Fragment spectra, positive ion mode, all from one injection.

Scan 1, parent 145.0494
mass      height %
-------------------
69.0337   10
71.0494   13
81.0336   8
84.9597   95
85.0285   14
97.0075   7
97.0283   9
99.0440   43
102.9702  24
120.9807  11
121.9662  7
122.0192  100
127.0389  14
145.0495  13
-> Best ion formula, uncertain: C6H9O4+. Much of the strong signal is not assigned to this ion. Retention 0.1 min.

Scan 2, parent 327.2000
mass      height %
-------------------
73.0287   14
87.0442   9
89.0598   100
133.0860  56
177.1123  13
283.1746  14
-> Likely heptaethylene glycol, OCCOCCOCCOCCOCCOCCOCCO (C14H30O8, [M+H]+). Class: Organooxygen compounds. Estimated probability 0.74. Retention 0.1 min.
Chance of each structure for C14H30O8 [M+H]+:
- heptaethylene glycol, OCCOCCOCCOCCOCCOCCOCCO: 74%
- none of these: 26%
Peak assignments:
- 283.1746 = C12H27O7+ loss of C2H4O
- 177.1123 = C8H17O4+ (*CCOCCOCCOCCO)
- 133.0860 = C6H13O3+ (*CCOCCOCCO)
- 89.0598 = C4H9O2+ (*CCOCCO)
- 87.0442 = C4H7O2+
- 73.0287 = C3H5O2+

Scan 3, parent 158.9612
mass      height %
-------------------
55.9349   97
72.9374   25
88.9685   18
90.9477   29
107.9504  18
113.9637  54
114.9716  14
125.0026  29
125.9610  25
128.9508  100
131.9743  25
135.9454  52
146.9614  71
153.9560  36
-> Reads as inorganic or metal-containing ion. Estimated probability 0.80. Retention 0.1 min.

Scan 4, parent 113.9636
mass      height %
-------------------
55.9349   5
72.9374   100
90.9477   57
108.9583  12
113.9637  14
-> Likely iron adduct ion: FeC2H4NO+. Estimated probability 0.97. Retention 0.1 min.

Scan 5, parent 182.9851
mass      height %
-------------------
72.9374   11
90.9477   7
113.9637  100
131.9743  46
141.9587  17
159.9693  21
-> Reads as inorganic or metal-containing ion. Estimated probability 0.80. Retention 0.1 min.

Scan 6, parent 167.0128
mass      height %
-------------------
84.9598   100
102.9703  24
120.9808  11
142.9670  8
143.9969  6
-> Reads as inorganic or metal-containing ion. Estimated probability 0.80. Retention 0.1 min.

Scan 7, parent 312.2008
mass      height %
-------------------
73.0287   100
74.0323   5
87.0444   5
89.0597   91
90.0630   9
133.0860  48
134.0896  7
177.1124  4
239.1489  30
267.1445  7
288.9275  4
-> Best ion formula, uncertain: C13H30NO7+. The call may need more than this one scan. Estimated probability 0.64. Retention 0.1 min.
Chance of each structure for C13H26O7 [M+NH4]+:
- CCOC(=O)CCOCCOCCOCCOCCO: 7%
- CC(=O)COCCOCCOCCOCCOCCO: 7%
- CCC(=O)OCCOCCOCCOCCOCCO (in silico): 5%
- OCCOCCOCCOCCOCCOCC1CO1: 4%
- none of these: 77%
Peak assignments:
- 267.1445 = C11H23O7+ loss of C2H7N
- 239.1489 = C10H23O6+ loss of C3H7NO
- 177.1124 = C8H17O4+ loss of C5H13NO3
- 133.0860 = C6H13O3+ loss of C7H17NO4
- 89.0597 = C4H9O2+
- 87.0444 = C4H7O2+
- 73.0287 = C3H5O2+

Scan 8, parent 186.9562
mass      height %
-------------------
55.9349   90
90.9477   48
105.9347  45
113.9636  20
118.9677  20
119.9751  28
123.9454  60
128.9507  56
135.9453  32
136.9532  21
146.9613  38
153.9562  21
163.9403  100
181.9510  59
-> Reads as inorganic or metal-containing ion. Estimated probability 0.80. Retention 0.1 min.

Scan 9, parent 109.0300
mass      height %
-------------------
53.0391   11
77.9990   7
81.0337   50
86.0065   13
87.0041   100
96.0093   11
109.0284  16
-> Likely formula C6H4O2 ([M+H]+, ion C6H5O2+). Much of the strong signal is not assigned to this ion. Retention 0.1 min.

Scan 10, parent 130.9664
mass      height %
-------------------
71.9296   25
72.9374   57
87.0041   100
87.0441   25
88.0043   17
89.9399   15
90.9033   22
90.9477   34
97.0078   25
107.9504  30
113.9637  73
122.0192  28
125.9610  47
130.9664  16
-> Likely iron adduct ion: FeC2H5NO2+. Estimated probability 0.97. Retention 0.1 min.

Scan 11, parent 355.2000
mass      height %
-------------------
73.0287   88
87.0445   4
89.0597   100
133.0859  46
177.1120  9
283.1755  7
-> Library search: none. Formula: undetermined. Low-mass fragments fit 133.0859 C6H13O3+, 89.0597 C4H9O2+, 73.0287 C3H5O2+. Retention 0.1 min.

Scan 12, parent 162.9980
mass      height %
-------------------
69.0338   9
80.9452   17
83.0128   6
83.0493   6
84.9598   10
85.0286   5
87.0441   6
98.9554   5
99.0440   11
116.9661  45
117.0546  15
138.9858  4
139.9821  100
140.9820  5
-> Reads as inorganic or metal-containing ion. A better scan would help confirm this. Estimated probability 0.78. Retention 0.1 min.

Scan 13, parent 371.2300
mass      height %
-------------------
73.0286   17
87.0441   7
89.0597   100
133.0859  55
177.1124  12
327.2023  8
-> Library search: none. Formula: undetermined. Low-mass fragments fit 133.0859 C6H13O3+, 89.0597 C4H9O2+, 87.0441 C4H7O2+, 73.0286 C3H5O2+. Retention 0.1 min.

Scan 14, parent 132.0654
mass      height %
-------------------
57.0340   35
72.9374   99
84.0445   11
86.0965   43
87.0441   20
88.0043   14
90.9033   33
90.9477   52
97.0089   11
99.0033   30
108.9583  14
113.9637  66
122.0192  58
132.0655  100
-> Best ion formula, uncertain: C5H10NO3+. Much of the strong signal is not assigned to this ion. Retention 0.1 min.

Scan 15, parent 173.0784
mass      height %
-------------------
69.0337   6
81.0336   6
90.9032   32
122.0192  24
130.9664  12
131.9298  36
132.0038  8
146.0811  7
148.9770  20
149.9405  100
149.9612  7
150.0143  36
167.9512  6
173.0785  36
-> Best ion formula, uncertain: C6H14NaO4+. Much of the strong signal is not assigned to this ion. Retention 0.1 min.

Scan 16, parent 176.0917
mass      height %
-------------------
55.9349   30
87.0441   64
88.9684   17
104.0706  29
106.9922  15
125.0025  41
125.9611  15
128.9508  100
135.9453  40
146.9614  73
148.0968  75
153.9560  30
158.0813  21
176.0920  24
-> Best ion formula, uncertain: C7H14NO4+. Much of the strong signal is not assigned to this ion. Retention 0.1 min.

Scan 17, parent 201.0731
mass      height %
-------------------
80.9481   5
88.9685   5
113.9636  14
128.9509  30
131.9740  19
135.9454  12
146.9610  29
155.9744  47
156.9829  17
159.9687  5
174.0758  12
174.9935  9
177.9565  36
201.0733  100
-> Reads as inorganic or metal-containing ion. Estimated probability 0.80. Retention 0.1 min.

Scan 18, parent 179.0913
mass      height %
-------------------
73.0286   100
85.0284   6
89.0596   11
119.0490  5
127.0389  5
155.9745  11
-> Likely formula C7H14O5 ([M+H]+, ion C7H15O5+). A better scan would help confirm this. Estimated probability 0.76. Retention 0.2 min.
Chance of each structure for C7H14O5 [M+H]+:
- 2-ethoxyoxane-3,4,5-triol, CCOC1OCC(O)C(O)C1O: 16%
- 5,6-dimethoxyoxane-3,4-diol, COC1OCC(O)C(O)C1OC: 4%
- none of these: 80%
Peak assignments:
- 127.0389 = C6H7O3+ loss of CH8O2
- 89.0596 = C4H9O2+ loss of C3H6O3
- 85.0284 = C4H5O2+ loss of C3H10O3
- 73.0286 = C3H5O2+ loss of C4H10O3

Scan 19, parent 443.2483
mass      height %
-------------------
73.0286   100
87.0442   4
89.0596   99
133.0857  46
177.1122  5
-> Likely formula C19H38O11 ([M+H]+, ion C19H39O11+). Estimated probability 0.76. Retention 0.2 min.
Chance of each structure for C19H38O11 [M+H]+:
- O=COCCOCCOCCOCCOCCOCCOCCOCCOCCO (in silico): 17%
- O=C(O)CCOCCOCCOCCOCCOCCOCCOCCOCCO: 5%
- none of these: 78%
Peak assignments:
- 177.1122 = C8H17O4+
- 133.0857 = C6H13O3+
- 89.0596 = C4H9O2+
- 87.0442 = C4H7O2+
- 73.0286 = C3H5O2+

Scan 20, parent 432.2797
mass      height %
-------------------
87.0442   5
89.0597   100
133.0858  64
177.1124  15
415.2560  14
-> Likely Nonaethylene glycol, OCCOCCOCCOCCOCCOCCOCCOCCOCCO (C18H38O10, [M+NH4]+). Class: Organooxygen compounds. Estimated probability 0.88. Retention 0.2 min.
Chance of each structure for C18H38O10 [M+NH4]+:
- Nonaethylene glycol, OCCOCCOCCOCCOCCOCCOCCOCCOCCO: 88%
- none of these: 12%
Peak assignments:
- 177.1124 = C8H17O4+ (*CCOCCOCCOCCO)
- 133.0858 = C6H13O3+ (*CCOCCOCCO)
- 89.0597 = C4H9O2+ (*CCOCCO)
- 87.0442 = C4H7O2+

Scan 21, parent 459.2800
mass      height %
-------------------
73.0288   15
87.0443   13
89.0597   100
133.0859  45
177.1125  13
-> [M+H]+ of C20H42O11; best candidate, uncertain: decaethylene glycol, OCCOCCOCCOCCOCCOCCOCCOCCOCCOCCO. Class: Organooxygen compounds. Estimated probability 0.67. Retention 0.2 min.
Chance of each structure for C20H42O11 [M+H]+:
- decaethylene glycol, OCCOCCOCCOCCOCCOCCOCCOCCOCCOCCO: 67%
- none of these: 33%
Peak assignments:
- 177.1125 = C8H17O4+
- 133.0859 = C6H13O3+
- 89.0597 = C4H9O2+
- 87.0443 = C4H7O2+
- 73.0288 = C3H5O2+

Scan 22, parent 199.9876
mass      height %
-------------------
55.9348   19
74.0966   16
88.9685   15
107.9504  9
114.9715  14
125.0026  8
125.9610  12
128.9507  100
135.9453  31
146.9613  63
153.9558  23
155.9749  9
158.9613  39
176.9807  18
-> Reads as inorganic or metal-containing ion. Estimated probability 0.80. Retention 0.2 min.

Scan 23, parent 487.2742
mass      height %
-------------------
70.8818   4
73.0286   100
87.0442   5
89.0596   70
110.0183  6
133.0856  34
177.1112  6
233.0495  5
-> Best ion formula, uncertain: C21H43O12+. Estimated probability 0.54. Retention 0.2 min.
Chance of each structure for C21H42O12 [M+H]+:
- O=COCCOCCOCCOCCOCCOCCOCCOCCOCCOCCO (in silico): 14%
- none of these: 86%
Peak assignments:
- 233.0495 = C5H13O10+
- 177.1112 = C8H17O4+
- 133.0856 = C6H13O3+
- 89.0596 = C4H9O2+
- 87.0442 = C4H7O2+
- 73.0286 = C3H5O2+

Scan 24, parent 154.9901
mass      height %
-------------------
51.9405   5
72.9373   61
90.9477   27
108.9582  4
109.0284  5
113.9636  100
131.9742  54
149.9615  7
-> Reads as inorganic or metal-containing ion. Estimated probability 0.80. Retention 0.2 min.

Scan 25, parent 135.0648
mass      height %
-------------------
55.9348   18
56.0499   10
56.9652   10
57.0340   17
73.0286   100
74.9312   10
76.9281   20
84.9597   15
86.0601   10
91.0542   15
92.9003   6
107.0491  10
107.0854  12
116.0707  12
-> Likely formula C5H10O4 ([M+H]+, ion C5H11O4+). Estimated probability 0.78. Retention 0.2 min.
Peak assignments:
- 73.0286 = C3H5O2+ loss of C2H6O2
- 57.0340 = C3H5O+ loss of C2H6O3

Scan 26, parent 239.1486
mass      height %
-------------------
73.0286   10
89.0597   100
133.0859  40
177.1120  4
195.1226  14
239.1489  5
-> Likely pentaethylene glycol, OCCOCCOCCOCCOCCO (C10H22O6, [M+H]+). Class: Organooxygen compounds. Estimated probability 0.88. Retention 0.2 min.
Chance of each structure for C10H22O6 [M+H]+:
- pentaethylene glycol, OCCOCCOCCOCCOCCO: 88%
- none of these: 12%
Peak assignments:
- 239.1489 = precursor
- 195.1226 = C8H19O5+ loss of C2H4O
- 177.1120 = C8H17O4+ (*CCOCCOCCOCCO)
- 133.0859 = C6H13O3+ (*CCOCCOCCO)
- 89.0597 = C4H9O2+ (*CCOCCO)
- 73.0286 = C3H5O2+ loss of C7H18O4

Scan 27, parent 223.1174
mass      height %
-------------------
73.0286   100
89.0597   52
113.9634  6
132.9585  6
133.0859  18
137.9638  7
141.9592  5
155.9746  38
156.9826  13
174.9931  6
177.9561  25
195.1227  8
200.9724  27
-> [M+H]+ of C9H18O6; best candidate, uncertain: 2-[2-[2-(2-hydroxyethoxy)ethoxy]ethoxy]ethyl formate, O=COCCOCCOCCOCCO. Class: Carboxylic acids and derivatives. Estimated probability 0.50. Retention 0.2 min.
Chance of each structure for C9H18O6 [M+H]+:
- 2-[2-[2-(2-hydroxyethoxy)ethoxy]ethoxy]ethyl formate, O=COCCOCCOCCOCCO: 50%
- none of these: 50%
Peak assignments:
- 195.1227 = C8H19O5+ loss of CO
- 133.0859 = C6H13O3+ loss of C3H6O3
- 89.0597 = C4H9O2+ loss of C5H10O4
- 73.0286 = C3H5O2+ loss of C6H14O4

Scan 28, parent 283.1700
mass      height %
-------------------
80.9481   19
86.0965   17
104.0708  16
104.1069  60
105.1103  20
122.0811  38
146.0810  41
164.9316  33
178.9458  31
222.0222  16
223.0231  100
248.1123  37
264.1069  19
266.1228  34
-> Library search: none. Formula: undetermined. Low-mass fragments fit 122.0811 C4H12NO3+, 104.1069 C5H14NO+, 104.0708 C4H10NO2+, 86.0965 C5H12N+. Retention 0.2 min.

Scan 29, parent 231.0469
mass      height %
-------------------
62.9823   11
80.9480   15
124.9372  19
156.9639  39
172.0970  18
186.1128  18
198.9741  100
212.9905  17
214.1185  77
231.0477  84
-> Reads as inorganic or metal-containing ion. Estimated probability 0.80. Retention 0.2 min.

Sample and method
Source given for the study: environmental samples
Mass spectrometer: Q Exactive
Preparation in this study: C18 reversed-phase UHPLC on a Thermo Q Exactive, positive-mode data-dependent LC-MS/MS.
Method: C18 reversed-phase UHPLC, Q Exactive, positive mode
Project: EMP 500 Metabolomics
Repository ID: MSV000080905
